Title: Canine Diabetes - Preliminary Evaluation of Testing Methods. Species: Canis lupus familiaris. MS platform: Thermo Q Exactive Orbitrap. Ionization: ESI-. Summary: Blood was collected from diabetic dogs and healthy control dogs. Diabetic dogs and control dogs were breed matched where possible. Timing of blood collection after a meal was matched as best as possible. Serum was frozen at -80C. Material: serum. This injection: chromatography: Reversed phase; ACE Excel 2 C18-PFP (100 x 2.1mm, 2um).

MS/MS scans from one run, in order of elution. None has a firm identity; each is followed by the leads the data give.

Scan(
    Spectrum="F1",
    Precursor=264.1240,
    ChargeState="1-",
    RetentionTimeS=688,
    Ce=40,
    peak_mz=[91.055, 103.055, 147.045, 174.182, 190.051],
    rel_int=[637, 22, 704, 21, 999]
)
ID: Likely Boc-Phe-OH, CC(C)(C)OC(=O)NC(Cc1ccccc1)C(=O)O or a close isomer (C14H19NO4, [M-H]-).
Possible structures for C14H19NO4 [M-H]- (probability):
- Boc-Phe-OH, CC(C)(C)OC(=O)NC(Cc1ccccc1)C(=O)O, p=0.48
- 2-(butoxycarbonylamino)-3-phenylpropanoic acid, CCCCOC(=O)NC(Cc1ccccc1)C(=O)O, p=0.05
- other, p=0.47
Annotated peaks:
- 91.055 C7H7-
- 147.045 C9H7O2-
- 190.051 C10H8NO3- (loss of C4H10O)

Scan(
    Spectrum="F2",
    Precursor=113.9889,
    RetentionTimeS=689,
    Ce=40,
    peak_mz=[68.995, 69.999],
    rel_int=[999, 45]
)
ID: [M-H]- of C2HF3O2, probably Trifluoroacetic acid, O=C(O)C(F)(F)F. Likely class: Carboxylic acids and derivatives. The selected precursor is its M+1 isotope peak.

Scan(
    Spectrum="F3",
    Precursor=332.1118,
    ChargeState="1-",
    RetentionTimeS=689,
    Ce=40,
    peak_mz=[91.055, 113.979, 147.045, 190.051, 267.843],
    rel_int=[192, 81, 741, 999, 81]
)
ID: Tentatively Boc-Phe-OH, CC(C)(C)OC(=O)NC(Cc1ccccc1)C(=O)O or a related isomer (C14H19NO4, [M-H+HCOONa]-). This ion alone may not settle the call.
Annotated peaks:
- 91.055 C7H7-
- 147.045 C9H7O2-
- 190.051 C10H8NO3-
